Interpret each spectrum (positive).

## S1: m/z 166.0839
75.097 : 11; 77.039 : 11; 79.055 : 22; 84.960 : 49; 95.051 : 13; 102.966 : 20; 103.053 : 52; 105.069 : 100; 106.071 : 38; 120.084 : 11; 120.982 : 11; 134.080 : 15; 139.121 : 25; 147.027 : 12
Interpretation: By mass alone: 105.069 C8H9+. Retention 34 s.

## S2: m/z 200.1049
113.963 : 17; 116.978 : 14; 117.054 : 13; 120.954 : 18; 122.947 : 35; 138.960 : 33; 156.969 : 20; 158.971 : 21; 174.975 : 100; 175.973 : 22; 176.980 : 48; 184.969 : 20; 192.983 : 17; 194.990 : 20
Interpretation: No annotation. Retention 124 s.

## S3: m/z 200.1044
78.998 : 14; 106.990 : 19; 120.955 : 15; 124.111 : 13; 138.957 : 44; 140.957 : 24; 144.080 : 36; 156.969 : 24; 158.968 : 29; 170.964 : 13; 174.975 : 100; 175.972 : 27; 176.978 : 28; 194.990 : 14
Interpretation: By mass alone: 144.080 C10H10N+, 124.111 C8H14N+. Retention 47 s.

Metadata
Instrument: maXis
Run type: blank
Method: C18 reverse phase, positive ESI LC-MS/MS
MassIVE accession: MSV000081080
